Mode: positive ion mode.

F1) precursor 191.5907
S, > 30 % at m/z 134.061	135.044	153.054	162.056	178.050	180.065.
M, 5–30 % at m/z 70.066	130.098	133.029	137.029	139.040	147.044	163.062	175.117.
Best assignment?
No formula scored well. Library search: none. Eluted at 0.2 min.

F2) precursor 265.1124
S, > 30 % at m/z 122.072 [C6H8N3+]	136.062.
M, 5–30 % at m/z 84.082 [C5H10N+]	98.976	101.062	110.071 [C5H8N3+]	119.036 [C5H3N4+]	121.028	123.047	123.082	132.957	137.026	137.069	145.103.
Which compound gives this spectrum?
Best ion formula, uncertain: C12H17N4OS+. Class: Diazines. Confidence 0.44. Eluted at 0.3 min.

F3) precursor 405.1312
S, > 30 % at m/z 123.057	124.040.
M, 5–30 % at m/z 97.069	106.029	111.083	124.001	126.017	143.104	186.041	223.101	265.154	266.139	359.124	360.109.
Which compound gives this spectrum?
Losses from the precursor: CH3NO to 360.109. By mass alone: 124.040 C6H6NO2+. No formula scored well. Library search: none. Eluted at 0.9 min.

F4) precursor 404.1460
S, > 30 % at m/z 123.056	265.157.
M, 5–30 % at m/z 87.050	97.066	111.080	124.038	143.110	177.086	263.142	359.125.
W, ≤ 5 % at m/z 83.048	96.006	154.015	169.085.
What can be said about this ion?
Candidate ion formulas, none certain: C19H22N3O7+ (86% of fragment height). The first would be C19H21N3O7 as [M+H]+. If C19H22N3O7+: fragment formulas: 359.125 C18H19N2O6+, 177.086 C6H13N2O4+, 169.085 C9H13O3+, 154.015 C6H4NO4+, 123.056 C6H7N2O+, 111.080 C7H11O+, 97.066 C6H9O+, 83.048 C5H7O+. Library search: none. Eluted at 1.1 min.

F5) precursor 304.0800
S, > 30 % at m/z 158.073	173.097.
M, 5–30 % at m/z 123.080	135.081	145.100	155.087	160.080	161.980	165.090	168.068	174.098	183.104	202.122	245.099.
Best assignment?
Candidate ion formulas, none certain: C16H15FNO2S+ (86% of fragment height). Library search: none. Eluted at 2.7 min.

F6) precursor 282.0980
S, > 30 % at m/z 97.029 [C5H5O2+]	97.065 [C6H9O+]	125.024 [C6H5O3+].
M, 5–30 % at m/z 69.034 [C4H5O+]	98.068	112.039 [C5H6NO2+]	126.028	135.044 [C8H7O2+]	140.034 [C6H6NO3+]	168.030 [C7H6NO4+].
W, ≤ 5 % at m/z 69.071	169.034	190.059	202.106.
Annotation?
Best ion formula, uncertain: C13H16NO6+. Confidence 0.51. Eluted at 2.7 min.

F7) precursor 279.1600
S, > 30 % at m/z 179.034 [C9H7O4+]	223.024	265.072.
M, 5–30 % at m/z 95.050 [C6H7O+]	97.065 [C6H9O+]	105.070 [C8H9+]	107.049 [C7H7O+]	108.022	123.045	165.093	193.086 [C11H13O3+]	221.081 [C12H13O4+]	239.092.
W, ≤ 5 % at m/z 151.040 [C8H7O3+].
Identity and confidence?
Ion C16H23O4+, likely [M+H]+ of C16H22O4; structure open. Confidence 0.81. Eluted at 2.9 min.

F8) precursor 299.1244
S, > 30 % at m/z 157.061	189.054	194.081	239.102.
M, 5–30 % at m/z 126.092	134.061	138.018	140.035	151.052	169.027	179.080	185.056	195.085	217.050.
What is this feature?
By mass alone: 140.035 C6H6NO3+. Candidate ion formulas, none certain: C13H19N2O6+ (87% of fragment height). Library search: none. Eluted at 2.9 min.

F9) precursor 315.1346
S, > 30 % at m/z 158.073	173.097 [C12H13O+].
M, 5–30 % at m/z 100.113	131.050 [C9H7O+]	145.101 [C11H13+]	149.060 [C9H9O2+]	155.086 [C12H11+]	159.079	174.100	291.112.
W, ≤ 5 % at m/z 121.101 [C9H13+]	123.080	202.124 [C13H16NO+]	273.086 [C14H13N2O4+].
Best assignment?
Best ion formula, uncertain: C17H19N2O4+. Confidence 0.59. Eluted at 3.0 min.

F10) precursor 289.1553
S, > 30 % at m/z 175.113 [C12H15O+].
M, 5–30 % at m/z 106.065 [C7H8N+]	121.066 [C8H9O+]	123.082	132.059	133.065 [C9H9O+]	139.110	157.100 [C12H13+]	169.086 [C9H13O3+]	176.118	229.057	231.077 [C12H11N2O3+]	233.093 [C12H13N2O3+]	287.138.
Annotation?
Best ion formula, uncertain: C16H21N2O3+. Confidence 0.59. Eluted at 3.2 min.

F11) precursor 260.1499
S, > 30 % at m/z 98.060	99.044 [C5H7O2+]	126.055	144.065.
M, 5–30 % at m/z 84.046	85.028 [C4H5O2+]	98.024	99.083	112.039	121.100	127.040 [C6H7O3+]	127.060	130.051	157.099.
Which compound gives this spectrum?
Best ion formula, uncertain: C12H22NO5+. This spectrum alone may not be enough to confirm it. Confidence 0.72. Eluted at 3.2 min.

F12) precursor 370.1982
S, > 30 % at m/z 124.075 [C7H10NO+]	141.103 [C7H13N2O+]	152.071 [C8H10NO2+]	169.098 [C8H13N2O2+]	211.108 [C10H15N2O3+].
M, 5–30 % at m/z 86.097 [C5H12N+]	123.084	142.102	170.061 [C11H8NO+]	183.113 [C9H15N2O2+]	193.098 [C10H13N2O2+]	212.112	239.098	324.192 [C16H26N3O4+].
What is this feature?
Ion C17H28N3O6+, likely [M+H]+ of C17H27N3O6; structure open. Class: Carboxylic acids and derivatives. Confidence 0.76. Eluted at 3.3 min.

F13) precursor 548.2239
S, > 30 % at m/z 266.103 [C13H16NO5+].
M, 5–30 % at m/z 267.107	288.085	294.083 [C10H16NO9+].
W, ≤ 5 % at m/z 268.109.
Annotation?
Best ion formula, uncertain: C26H34N3O10+. Confidence 0.74. Eluted at 3.3 min.

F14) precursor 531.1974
S, > 30 % at m/z 212.130 [C11H18NO3+]	266.101 [C13H16NO5+]	288.085.
M, 5–30 % at m/z 97.065 [C6H9O+]	167.085 [C13H11+]	181.087 [C10H13O3+]	195.103 [C11H15O3+]	197.078 [C5H13N2O6+]	209.080 [C11H13O4+]	217.061 [C11H9N2O3+]	219.080 [C16H11O+]	267.113 [C16H15N2O2+]	325.167 [C17H25O6+]	467.229.
What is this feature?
Best ion formula, uncertain: C26H31N2O10+. This ion alone may not settle the call. Confidence 0.67. Eluted at 3.4 min.

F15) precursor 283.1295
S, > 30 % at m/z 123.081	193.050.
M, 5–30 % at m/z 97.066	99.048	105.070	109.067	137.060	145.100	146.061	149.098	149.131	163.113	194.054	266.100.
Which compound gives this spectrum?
Candidate ion formulas, none certain: C13H19N2O5+ (64% of fragment height). The first would be C13H18N2O5 as [M+H]+. If C13H19N2O5+: fragments: 193.050 C10H9O4+, 163.113 C11H15O+, 149.098 C10H13O+, 146.061 C9H8NO+, 145.100 C11H13+, 105.070 C8H9+, 97.066 C6H9O+. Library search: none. Eluted at 3.4 min.

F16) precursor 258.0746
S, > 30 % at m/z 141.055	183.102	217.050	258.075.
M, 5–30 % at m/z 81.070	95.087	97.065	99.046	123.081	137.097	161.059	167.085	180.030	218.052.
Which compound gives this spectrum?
No formula scored well. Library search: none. Eluted at 3.4 min.

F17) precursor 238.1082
S, > 30 % at m/z 180.030 [C8H6NO4+]	194.045 [C9H8NO4+]	196.061 [C9H10NO4+]	238.109 [C12H16NO4+ (precursor)].
M, 5–30 % at m/z 137.024 [C7H5O3+]	151.040 [C8H7O3+]	154.050 [C7H8NO3+]	168.029 [C7H6NO4+]	169.037	179.071 [C10H11O3+]	181.036	182.044	208.061 [C10H10NO4+]	209.068.
Best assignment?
Ion C12H16NO4+, likely [M+H]+ of C12H15NO4; structure open. Confidence 0.79. Eluted at 3.5 min.

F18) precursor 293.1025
S, > 30 % at m/z 233.081 [C13H13O4+].
M, 5–30 % at m/z 177.091 [C11H13O2+]	187.076 [C12H11O2+]	191.034 [C10H7O4+]	205.087 [C12H13O3+]	207.066 [C11H11O4+]	215.071 [C13H11O3+]	234.085	235.061 [C12H11O5+].
W, ≤ 5 % at m/z 135.045 [C8H7O2+]	159.080	177.055	181.050	189.056.
What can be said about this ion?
Tentatively LL-Z1640-6, COc1cc(O)c2c(=O)oc(CC(O)CC(C)=O)cc2c1 or a related isomer (C15H16O6, [M+H]+). Confidence 0.51. Eluted at 3.6 min.
Ranked candidates for C15H16O6 [M+H]+: 0.33 LL-Z1640-6, COc1cc(O)c2c(=O)oc(CC(O)CC(C)=O)cc2c1; 0.10 Lunatinin C/D, CC(=O)CC(O)Cc1cc2cc(O)c(C)c(O)c2c(=O)o1; 0.57 not listed

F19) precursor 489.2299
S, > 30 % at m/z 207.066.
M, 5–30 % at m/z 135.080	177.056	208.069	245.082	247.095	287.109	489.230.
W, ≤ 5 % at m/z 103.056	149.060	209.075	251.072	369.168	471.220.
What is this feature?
Candidate ion formulas, none certain: C28H30FN4O3+ (100% of fragment height). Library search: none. Eluted at 3.7 min.

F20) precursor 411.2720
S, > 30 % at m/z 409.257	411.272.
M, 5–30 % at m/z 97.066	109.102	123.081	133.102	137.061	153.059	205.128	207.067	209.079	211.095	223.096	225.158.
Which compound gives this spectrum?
By mass alone: 133.102 C10H13+, 109.102 C8H13+, 97.066 C6H9O+. No formula scored well. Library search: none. Eluted at 3.8 min.

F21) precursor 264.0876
S, > 30 % at m/z 222.040 [C10H8NO5+].
M, 5–30 % at m/z 206.009	207.017	220.025 [C10H6NO5+]	223.043	264.088 [C13H14NO5+ (precursor)].
W, ≤ 5 % at m/z 109.066	112.004	139.999	192.029	194.010	208.024 [C9H6NO5+]	235.048.
Which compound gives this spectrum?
Best ion formula, uncertain: C13H14NO5+. Confidence 0.59. Eluted at 3.9 min.

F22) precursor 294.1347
S, > 30 % at m/z 153.018 [C7H5O4+]	153.054 [C8H9O3+]	165.019 [C8H5O4+]	195.102 [C11H15O3+]	209.009	251.055	294.135 [C15H20NO5+ (precursor)].
M, 5–30 % at m/z 97.067	123.080	125.096 [C8H13O+]	126.019 [C5H4NO3+]	179.032	184.060 [C8H10NO4+]	266.140 [C14H20NO4+].
What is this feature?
Best ion formula, uncertain: C15H20NO5+. Confidence 0.59. Eluted at 3.9 min.

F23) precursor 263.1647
S, > 30 % at m/z 153.055 [C8H9O3+]	195.102 [C11H15O3+].
M, 5–30 % at m/z 105.070 [C8H9+]	119.086 [C9H11+]	131.085 [C10H11+]	142.078	143.085 [C11H11+]	145.102 [C11H13+]	239.094.
W, ≤ 5 % at m/z 97.065 [C6H9O+]	107.084	123.043	147.081	161.132 [C12H17+].
Which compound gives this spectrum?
Ion C16H23O3+, likely [M+H]+ of C16H22O3; structure open. Confidence 0.81. Eluted at 4.0 min.

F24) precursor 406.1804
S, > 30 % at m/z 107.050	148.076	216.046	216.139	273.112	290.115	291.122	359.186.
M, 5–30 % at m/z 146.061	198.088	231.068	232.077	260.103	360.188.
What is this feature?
Candidate ion formulas, none certain: C20H28N3O4S+ (100% of fragment height). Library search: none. Eluted at 4.0 min.

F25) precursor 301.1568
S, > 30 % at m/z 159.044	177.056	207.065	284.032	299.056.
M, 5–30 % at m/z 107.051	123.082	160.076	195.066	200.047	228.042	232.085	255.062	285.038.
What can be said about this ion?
No formula scored well. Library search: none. Eluted at 4.0 min.

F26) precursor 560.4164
S, > 30 % at m/z 106.050 [C3H8NO3+]	524.396 [C30H54NO6+]	525.400	542.406 [C30H56NO7+].
M, 5–30 % at m/z 95.085 [C7H11+]	109.101 [C8H13+]	478.388 [C29H52NO4+]	526.400	543.410	560.416 [C30H58NO8+ (precursor)].
W, ≤ 5 % at m/z 60.046	460.375	488.369	506.391.
Identity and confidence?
Best ion formula, uncertain: C30H58NO8+. Confidence 0.82. Eluted at 4.0 min.

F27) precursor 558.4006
S, > 30 % at m/z 540.390 [C30H54NO7+]	541.394.
M, 5–30 % at m/z 95.086 [C7H11+]	106.050 [C3H8NO3+]	123.081	135.117 [C10H15+]	476.374 [C29H50NO4+]	494.386 [C29H52NO5+]	522.373	542.402.
W, ≤ 5 % at m/z 60.048	81.070 [C6H9+]	121.101	523.385.
What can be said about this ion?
Best ion formula, uncertain: C30H56NO8+. Confidence 0.61. Eluted at 4.1 min.

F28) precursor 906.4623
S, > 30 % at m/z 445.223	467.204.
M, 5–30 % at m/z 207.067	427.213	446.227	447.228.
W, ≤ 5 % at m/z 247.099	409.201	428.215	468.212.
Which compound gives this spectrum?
Best ion formula, uncertain: C46H64N7O12+. This ion alone may not settle the call. Confidence 0.64. Eluted at 4.1 min.

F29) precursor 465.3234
S, > 30 % at m/z 207.066 [C11H11O4+]	287.202 [C19H27O2+]	305.213 [C19H29O3+].
M, 5–30 % at m/z 95.085 [C7H11+]	109.066 [C7H9O+]	147.118 [C11H15+]	159.118 [C12H15+]	173.132 [C13H17+]	223.094	245.081 [C14H13O4+]	269.190	275.200 [C18H27O2+]	288.205	306.214.
What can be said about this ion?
Best ion formula, uncertain: C27H45O6+. This scan alone may not settle the call. Confidence 0.72. Eluted at 4.2 min.

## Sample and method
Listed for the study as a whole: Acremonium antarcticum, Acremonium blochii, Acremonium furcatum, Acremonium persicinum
MS platform: impact HD
Study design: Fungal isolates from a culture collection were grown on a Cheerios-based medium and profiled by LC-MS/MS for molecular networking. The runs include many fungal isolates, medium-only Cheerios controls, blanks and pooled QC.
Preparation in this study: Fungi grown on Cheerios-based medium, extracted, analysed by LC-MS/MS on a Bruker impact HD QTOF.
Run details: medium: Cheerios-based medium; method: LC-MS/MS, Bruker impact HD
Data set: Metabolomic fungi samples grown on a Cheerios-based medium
